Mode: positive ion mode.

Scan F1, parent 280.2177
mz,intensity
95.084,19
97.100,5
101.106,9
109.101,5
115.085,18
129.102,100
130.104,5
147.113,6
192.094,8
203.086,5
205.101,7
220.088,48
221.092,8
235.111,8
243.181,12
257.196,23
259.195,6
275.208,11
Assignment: Low-mass fragments fit 101.106 C5H13N2+. tR 6.4 min.

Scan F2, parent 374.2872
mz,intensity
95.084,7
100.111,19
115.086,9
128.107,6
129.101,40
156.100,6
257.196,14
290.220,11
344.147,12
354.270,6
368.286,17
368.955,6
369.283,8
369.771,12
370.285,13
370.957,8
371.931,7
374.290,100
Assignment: Low-mass fragments fit 115.086 C5H11N2O+, 100.111 C6H14N+. tR 6.4 min.

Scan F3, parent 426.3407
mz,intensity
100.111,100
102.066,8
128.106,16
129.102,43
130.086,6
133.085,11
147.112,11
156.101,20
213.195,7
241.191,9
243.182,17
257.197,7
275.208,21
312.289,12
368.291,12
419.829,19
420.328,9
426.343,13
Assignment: Low-mass fragments fit 100.111 C6H14N+. tR 6.6 min.

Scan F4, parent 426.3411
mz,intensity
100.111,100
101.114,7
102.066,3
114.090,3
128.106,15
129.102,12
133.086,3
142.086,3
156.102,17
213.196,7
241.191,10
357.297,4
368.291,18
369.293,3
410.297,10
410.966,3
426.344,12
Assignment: Low-mass fragments fit 100.111 C6H14N+. tR 6.7 min.

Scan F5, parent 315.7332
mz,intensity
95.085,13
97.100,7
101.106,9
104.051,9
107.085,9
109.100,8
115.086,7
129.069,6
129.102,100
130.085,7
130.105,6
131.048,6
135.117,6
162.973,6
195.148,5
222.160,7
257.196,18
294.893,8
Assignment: Low-mass fragments fit 115.086 C5H11N2O+, 101.106 C5H13N2+, 97.100 C7H13+. tR 6.7 min.

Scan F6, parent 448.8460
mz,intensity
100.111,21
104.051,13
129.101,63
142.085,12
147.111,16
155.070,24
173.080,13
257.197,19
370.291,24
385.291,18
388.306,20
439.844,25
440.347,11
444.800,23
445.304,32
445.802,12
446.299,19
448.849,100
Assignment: Low-mass fragments fit 100.111 C6H14N+. tR 6.9 min.

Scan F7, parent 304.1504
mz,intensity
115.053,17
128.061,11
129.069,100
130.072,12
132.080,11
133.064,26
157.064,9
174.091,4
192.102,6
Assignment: Unknown. tR 7.1 min.

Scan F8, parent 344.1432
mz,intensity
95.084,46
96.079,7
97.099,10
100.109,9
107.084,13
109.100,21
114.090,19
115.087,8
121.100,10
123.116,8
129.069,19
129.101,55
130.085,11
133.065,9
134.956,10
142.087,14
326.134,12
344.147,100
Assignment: Mass differences fit H2O to 326.134. Low-mass fragments fit 115.087 C5H11N2O+, 97.099 C7H13+. Formula candidates: C14H22N3O7+ (score 0.48, explains 88%). tR 7.1 min.

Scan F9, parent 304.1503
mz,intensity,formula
95.084,4,C7H11+
115.053,15,C9H7+
121.064,4,C8H9O+
128.061,10,
129.069,100,C10H9+
130.073,11,
132.080,8,C9H10N+
133.064,25,C9H9O+
157.064,11,C11H9O+
175.075,4,
192.102,5,C11H14NO2+
Assignment: Best ion formula, uncertain: C17H22NO4+. Another ion of the same compound would help confirm this. Confidence 0.55. tR 7.2 min.

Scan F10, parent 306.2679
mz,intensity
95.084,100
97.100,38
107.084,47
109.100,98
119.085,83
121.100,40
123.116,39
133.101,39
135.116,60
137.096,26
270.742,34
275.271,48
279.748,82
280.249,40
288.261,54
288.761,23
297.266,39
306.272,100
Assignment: Low-mass fragments fit 97.100 C7H13+. tR 7.4 min.

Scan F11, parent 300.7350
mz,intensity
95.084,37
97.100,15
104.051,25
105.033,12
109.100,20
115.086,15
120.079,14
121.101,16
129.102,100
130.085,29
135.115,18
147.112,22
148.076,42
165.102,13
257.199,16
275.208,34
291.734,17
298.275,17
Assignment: Low-mass fragments fit 97.100 C7H13+. tR 7.5 min.

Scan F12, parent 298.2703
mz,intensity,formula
95.084,94,C7H11+
97.100,30,C7H13+
107.085,39,C8H11+
109.101,51,C8H13+
115.086,18,
120.079,30,C8H10N+
121.101,44,C9H13+
123.116,60,C9H15+
129.101,100,
133.100,17,C10H13+
135.116,32,C10H15+
147.112,18,
148.075,52,
165.102,29,
191.084,15,
243.181,21,
280.756,25,
289.269,18,
Assignment: Best ion formula, uncertain: C18H36NO2+. This scan alone may not settle the call. Confidence 0.83. tR 7.8 min.

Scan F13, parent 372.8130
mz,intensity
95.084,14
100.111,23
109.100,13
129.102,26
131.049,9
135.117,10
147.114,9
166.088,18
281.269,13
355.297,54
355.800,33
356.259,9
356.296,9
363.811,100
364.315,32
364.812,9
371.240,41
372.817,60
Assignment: Low-mass fragments fit 135.117 C10H15+, 100.111 C6H14N+. tR 8.0 min.

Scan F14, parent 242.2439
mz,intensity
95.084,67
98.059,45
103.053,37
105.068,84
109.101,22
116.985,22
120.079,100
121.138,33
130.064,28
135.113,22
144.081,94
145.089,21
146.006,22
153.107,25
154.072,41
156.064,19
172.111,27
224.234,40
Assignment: Best ion formula, uncertain: C15H32NO+. This scan alone may not settle the call. Some main peaks are unassigned, so the spectrum may be mixed. tR 8.6 min.

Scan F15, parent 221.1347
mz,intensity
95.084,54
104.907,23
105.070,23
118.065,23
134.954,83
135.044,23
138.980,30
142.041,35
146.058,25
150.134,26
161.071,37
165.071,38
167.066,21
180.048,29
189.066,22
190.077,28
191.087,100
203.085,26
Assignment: No confident match or formula. tR 8.7 min.

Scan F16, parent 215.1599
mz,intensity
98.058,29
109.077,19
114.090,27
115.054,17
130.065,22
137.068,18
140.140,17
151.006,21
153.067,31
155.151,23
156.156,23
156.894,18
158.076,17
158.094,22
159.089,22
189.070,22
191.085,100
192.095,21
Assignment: Unknown. tR 8.8 min.

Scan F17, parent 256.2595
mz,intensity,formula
95.085,100,C7H11+
96.087,7,
97.100,11,C7H13+
98.095,7,C6H12N+
109.100,30,C8H13+
110.104,5,
123.116,8,C9H15+
238.253,36,C16H32N+ (H2O lost)
239.255,5,
Assignment: Best ion formula, uncertain: C16H34NO+. Another ion of the same compound would help confirm this. Confidence 0.68. tR 9.0 min.

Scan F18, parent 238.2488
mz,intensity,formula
95.084,100,C7H11+
97.099,13,C7H13+
98.094,5,C6H12N+
103.051,4,
105.068,8,
106.063,4,
107.084,8,C8H11+
109.099,14,C8H13+
111.131,4,
123.114,8,C9H15+
151.089,4,
169.037,4,
192.087,5,
201.070,6,
203.085,4,
219.080,5,
220.087,5,
238.253,61,precursor
Assignment: Best ion formula, uncertain: C16H32N+. This scan alone may not settle the call. Confidence 0.75. tR 9.0 min.

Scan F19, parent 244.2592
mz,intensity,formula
97.100,22,C7H13+
111.116,3,
184.205,5,C12H26N+ (C3H8O lost)
226.252,100,C15H32N+ (H2O lost)
227.256,16,
Assignment: Best ion formula, uncertain: C15H34NO+. This scan alone may not settle the call. Confidence 0.76. tR 9.1 min.

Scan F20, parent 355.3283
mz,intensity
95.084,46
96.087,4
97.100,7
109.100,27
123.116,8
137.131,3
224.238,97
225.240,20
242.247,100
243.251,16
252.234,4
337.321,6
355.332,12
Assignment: Formula candidates: C21H43N2O2+ (score 0.84, explains 80%). Top candidate: [M+H]+ of C21H42N2O2. Under C21H43N2O2+: fragments: 337.321 C21H41N2O+, 252.234 C16H30NO+, 242.247 C15H32NO+, 224.238 C15H30N+, 123.116 C9H15+, 109.100 C8H13+, 97.100 C7H13+, 95.084 C7H11+. tR 9.3 min.

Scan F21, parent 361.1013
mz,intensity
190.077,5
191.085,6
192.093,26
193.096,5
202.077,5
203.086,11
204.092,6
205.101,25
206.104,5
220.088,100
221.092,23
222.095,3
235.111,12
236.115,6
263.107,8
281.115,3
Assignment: Reads as calcium adduct ion (CaC13H23NO8+). Confidence 0.54. tR 9.6 min.

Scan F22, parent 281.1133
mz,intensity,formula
105.033,5,C7H5O+
115.053,6,C9H7+
142.041,4,
155.060,4,
190.077,7,
191.085,54,C15H11+ (C3H6O3 lost)
192.093,96,
193.097,14,
202.078,19,
203.085,28,C16H11+ (C2H6O3 lost)
204.092,13,
205.100,14,C16H13+ (C2H4O3 lost)
219.080,8,C16H11O+ (C2H6O2 lost)
220.088,100,
221.092,17,
235.112,8,C17H15O+ (CH2O2 lost)
Assignment: Likely xenofuranone, COC1=C(c2ccccc2)C(Cc2ccccc2)OC1=O (C18H16O3, [M+H]+). Class: Dihydrofurans. This scan alone may not settle the call. Confidence 0.75. tR 9.6 min.
Candidates for C18H16O3 [M+H]+, with the chance of each: xenofuranone, COC1=C(c2ccccc2)C(Cc2ccccc2)OC1=O, p=75%; 2-methoxy-5,5-diphenylpenta-2,4-dienoic acid, COC(=CC=C(c1ccccc1)c1ccccc1)C(=O)O, p=3%; something else, p=22%

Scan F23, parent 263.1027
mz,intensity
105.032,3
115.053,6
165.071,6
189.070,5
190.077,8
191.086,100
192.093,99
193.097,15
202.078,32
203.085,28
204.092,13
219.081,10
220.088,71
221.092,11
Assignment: Formula candidates: C18H15O2+ (score 0.30, explains 91%); C16H16NaO2+ (score 0.08, explains 94%). tR 9.6 min.

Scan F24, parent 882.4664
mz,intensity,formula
102.066,2,C3H8N3O+
117.090,1,C6H13O2+
124.080,2,
133.085,4,
144.076,1,
146.094,1,
177.113,2,
190.122,1,C12H16NO+
435.257,1,
442.209,1,
582.325,1,
638.327,1,
684.339,1,
737.397,1,
738.403,1,
783.401,3,
784.405,2,
882.466,100,precursor
Assignment: [M+Na]+ of C46H65N7O9; a weak lead is xentrivalpeptide A, CC(C)C(NC(=O)Cc1ccccc1)C(=O)NC1C(=O)NC(Cc2ccccc2)C(=O)N2CCCC2C(=O)NC(C(C)C)C(=O)NC(C(C)C)C(=O)NC(C(C)C)C(=O)OC1C or something close to it. Another ion of the same compound would help confirm this. Confidence 0.53. tR 9.7 min.

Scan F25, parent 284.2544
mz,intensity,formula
95.084,77,C7H11+
96.088,5,
97.100,7,C7H13+
109.100,33,C8H13+
110.104,3,
123.116,10,C9H15+
224.237,100,C15H30N+ (C2H4O2 lost)
225.240,15,
266.248,7,C17H32NO+ (H2O lost)
Assignment: Best ion formula, uncertain: C17H34NO2+. This scan alone may not settle the call. Confidence 0.64. tR 10.3 min.

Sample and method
Species: Photorhabdus or Xenorhabdus
Acquired on: impact
Preparation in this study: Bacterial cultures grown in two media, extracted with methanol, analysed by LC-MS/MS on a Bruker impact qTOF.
Extract: methanol
Method: Bruker impact qTOF LC-MS/MS
Material: bacterial culture extract
Project: PhotoXeno Thai screen
